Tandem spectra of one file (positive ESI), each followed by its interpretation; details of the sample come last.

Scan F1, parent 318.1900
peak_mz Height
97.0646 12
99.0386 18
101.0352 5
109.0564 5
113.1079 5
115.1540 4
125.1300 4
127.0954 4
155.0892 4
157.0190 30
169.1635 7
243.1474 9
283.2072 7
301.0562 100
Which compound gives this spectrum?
Composition C15H28NO6+; not identified further. This scan alone may not settle the call. Much of the strong signal is not assigned to this ion. tR 607 s.

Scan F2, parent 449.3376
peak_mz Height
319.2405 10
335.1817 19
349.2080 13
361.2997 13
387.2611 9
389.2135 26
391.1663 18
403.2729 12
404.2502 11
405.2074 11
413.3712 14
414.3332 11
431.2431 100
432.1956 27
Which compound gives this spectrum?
Best ion formula, uncertain: C26H45N2O4+. This scan alone may not settle the call. Much of the strong signal is not assigned to this ion. tR 715 s.

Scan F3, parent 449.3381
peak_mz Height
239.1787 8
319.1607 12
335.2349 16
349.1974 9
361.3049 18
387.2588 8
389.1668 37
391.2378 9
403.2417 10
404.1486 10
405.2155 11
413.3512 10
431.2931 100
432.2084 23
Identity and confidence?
Best ion formula, uncertain: C26H45N2O4+. This scan alone may not settle the call. tR 690 s.

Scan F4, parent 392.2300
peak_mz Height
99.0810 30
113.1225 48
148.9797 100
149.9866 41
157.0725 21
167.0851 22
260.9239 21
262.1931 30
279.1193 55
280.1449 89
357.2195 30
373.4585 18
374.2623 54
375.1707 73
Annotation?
By mass alone: 99.0810 C6H11O+. tR 665 s.

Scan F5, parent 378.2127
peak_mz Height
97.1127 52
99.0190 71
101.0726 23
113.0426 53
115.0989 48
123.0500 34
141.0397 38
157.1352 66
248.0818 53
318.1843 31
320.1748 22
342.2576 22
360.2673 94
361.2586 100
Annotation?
Best ion formula, uncertain: C17H32NO8+. This scan alone may not settle the call. Much of the strong signal is not assigned to this ion. tR 575 s.

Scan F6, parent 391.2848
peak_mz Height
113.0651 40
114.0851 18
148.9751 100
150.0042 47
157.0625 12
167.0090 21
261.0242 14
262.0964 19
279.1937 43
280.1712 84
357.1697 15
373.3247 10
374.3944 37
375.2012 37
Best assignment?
Best ion formula, uncertain: C24H39O4+. This scan alone may not settle the call. Much of the strong signal is not assigned to this ion. tR 761 s.

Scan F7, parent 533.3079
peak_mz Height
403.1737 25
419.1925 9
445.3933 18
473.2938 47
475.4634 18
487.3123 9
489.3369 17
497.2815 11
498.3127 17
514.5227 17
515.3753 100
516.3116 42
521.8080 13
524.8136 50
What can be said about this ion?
Best ion formula, uncertain: C30H45O8+. This scan alone may not settle the call. tR 696 s.

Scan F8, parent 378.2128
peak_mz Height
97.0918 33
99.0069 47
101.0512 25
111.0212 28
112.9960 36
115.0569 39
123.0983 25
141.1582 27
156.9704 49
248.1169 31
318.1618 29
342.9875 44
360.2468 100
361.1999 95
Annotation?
Best ion formula, uncertain: C17H32NO8+. This scan alone may not settle the call. Much of the strong signal is not assigned to this ion. tR 778 s.

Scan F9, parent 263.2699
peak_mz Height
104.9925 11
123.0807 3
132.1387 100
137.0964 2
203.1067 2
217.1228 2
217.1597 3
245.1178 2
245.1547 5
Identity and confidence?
Best ion formula, uncertain: C14H35N2O2+. tR 747 s.
Fragment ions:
- 132.1387 = C7H18NO+

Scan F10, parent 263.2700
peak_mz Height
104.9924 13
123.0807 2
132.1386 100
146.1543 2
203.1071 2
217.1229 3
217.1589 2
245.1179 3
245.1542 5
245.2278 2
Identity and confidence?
Best ion formula, uncertain: C14H35N2O2+. tR 703 s.
Fragment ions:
- 132.1386 = C7H18NO+

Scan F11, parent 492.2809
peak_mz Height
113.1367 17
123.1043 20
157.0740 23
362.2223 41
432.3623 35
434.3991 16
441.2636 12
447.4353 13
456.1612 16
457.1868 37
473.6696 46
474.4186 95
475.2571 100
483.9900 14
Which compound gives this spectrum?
No confident match or formula. tR 638 s.

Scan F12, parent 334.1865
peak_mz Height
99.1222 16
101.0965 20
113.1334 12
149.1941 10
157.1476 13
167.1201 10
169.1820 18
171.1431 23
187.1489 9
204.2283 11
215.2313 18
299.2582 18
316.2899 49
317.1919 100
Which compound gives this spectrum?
By mass alone: 113.1334 C8H17+, 101.0965 C6H13O+. tR 676 s.

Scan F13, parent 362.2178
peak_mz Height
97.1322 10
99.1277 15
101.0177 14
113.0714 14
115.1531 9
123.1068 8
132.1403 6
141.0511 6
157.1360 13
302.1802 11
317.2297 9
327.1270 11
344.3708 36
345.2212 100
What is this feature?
Composition C17H32NO7+; not identified further. This scan alone may not settle the call. tR 550 s.

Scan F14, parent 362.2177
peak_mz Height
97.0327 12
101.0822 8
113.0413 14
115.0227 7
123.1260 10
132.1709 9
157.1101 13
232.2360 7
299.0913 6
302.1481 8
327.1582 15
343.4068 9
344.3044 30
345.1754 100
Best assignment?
Composition C17H32NO7+; not identified further. This scan alone may not settle the call. tR 586 s.

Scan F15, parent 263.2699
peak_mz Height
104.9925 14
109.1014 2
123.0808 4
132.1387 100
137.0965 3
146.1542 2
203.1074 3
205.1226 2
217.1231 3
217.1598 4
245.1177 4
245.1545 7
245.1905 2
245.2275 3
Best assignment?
Best ion formula, uncertain: C14H35N2O2+. tR 608 s.
Fragment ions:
- 132.1387 = C7H18NO+

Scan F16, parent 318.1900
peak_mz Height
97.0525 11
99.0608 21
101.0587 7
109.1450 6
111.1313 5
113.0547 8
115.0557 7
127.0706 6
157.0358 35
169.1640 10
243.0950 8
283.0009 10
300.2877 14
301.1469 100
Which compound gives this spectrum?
Composition C15H28NO6+; not identified further. This scan alone may not settle the call. Much of the strong signal is not assigned to this ion. tR 799 s.

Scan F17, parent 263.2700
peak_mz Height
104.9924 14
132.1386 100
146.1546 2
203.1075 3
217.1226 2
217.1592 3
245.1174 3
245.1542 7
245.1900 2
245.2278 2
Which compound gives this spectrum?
Best ion formula, uncertain: C14H35N2O2+. tR 681 s.
Fragment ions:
- 132.1386 = C7H18NO+

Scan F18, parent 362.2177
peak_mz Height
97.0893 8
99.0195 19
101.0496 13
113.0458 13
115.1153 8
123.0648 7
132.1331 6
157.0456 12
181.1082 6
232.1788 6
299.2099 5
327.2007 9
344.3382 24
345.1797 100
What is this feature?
Composition C17H32NO7+; not identified further. This scan alone may not settle the call. tR 650 s.

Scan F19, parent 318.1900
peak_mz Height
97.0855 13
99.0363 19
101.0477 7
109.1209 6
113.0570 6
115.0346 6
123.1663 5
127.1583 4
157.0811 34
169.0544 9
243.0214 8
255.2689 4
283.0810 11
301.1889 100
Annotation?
Composition C15H28NO6+; not identified further. This scan alone may not settle the call. tR 681 s.

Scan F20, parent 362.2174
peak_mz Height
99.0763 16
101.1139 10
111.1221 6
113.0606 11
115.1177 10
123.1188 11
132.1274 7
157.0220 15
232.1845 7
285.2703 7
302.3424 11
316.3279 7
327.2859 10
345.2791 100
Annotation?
Composition C17H32NO7+; not identified further. This scan alone may not settle the call. tR 800 s.

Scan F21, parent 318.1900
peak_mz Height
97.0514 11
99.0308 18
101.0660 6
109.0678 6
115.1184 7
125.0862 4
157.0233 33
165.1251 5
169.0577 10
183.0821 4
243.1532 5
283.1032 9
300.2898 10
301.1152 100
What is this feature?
Composition C15H28NO6+; not identified further. This scan alone may not settle the call. Much of the strong signal is not assigned to this ion. tR 553 s.

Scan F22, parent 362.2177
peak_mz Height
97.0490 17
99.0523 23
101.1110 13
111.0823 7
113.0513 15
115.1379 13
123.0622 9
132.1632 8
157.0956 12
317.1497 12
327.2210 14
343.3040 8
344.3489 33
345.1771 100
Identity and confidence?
Composition C17H32NO7+; not identified further. This scan alone may not settle the call. tR 687 s.

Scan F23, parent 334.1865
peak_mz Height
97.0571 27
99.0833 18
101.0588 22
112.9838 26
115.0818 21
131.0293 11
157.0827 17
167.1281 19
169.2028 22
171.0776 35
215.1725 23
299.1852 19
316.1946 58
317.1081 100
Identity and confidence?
Best ion formula, uncertain: C15H28NO7+. This scan alone may not settle the call. Much of the strong signal is not assigned to this ion. tR 701 s.

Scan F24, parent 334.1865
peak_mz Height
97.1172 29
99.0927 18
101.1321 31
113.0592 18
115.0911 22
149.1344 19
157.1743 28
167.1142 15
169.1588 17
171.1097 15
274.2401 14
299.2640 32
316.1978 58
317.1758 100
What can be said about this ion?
By mass alone: 101.1321 C7H17+, 99.0927 C5H11N2+. tR 806 s.

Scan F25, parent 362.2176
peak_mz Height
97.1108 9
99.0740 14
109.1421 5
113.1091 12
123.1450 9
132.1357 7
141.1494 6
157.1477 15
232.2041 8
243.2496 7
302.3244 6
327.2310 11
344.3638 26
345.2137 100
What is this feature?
Best ion formula, uncertain: C17H32NO7+. This scan alone may not settle the call. tR 737 s.

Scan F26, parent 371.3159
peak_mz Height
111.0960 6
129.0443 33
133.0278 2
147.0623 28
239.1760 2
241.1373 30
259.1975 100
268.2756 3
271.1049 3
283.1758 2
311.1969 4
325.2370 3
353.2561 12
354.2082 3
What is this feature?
Composition C22H43O4+; not identified further. This scan alone may not settle the call. Much of the strong signal is not assigned to this ion. tR 708 s.

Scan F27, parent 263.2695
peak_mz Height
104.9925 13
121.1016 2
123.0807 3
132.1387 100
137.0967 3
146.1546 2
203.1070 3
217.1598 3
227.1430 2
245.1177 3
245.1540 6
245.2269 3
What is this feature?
Best ion formula, uncertain: C14H35N2O2+. tR 654 s.
Fragment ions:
- 132.1387 = C7H18NO+

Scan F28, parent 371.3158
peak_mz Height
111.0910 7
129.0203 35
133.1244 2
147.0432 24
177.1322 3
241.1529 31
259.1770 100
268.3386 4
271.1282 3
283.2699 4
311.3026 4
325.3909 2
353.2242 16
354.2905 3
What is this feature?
Composition C22H43O4+; not identified further. This scan alone may not settle the call. Much of the strong signal is not assigned to this ion. tR 732 s.

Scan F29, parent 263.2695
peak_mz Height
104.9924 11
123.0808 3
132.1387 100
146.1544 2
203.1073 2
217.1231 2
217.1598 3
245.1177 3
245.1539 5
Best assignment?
Best ion formula, uncertain: C14H35N2O2+. tR 793 s.
Fragment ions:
- 132.1387 = C7H18NO+

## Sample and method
Acquired on: LTQ Velos ETD
Run type: blank
Method: LC-MS/MS lipidomics, positive mode
Data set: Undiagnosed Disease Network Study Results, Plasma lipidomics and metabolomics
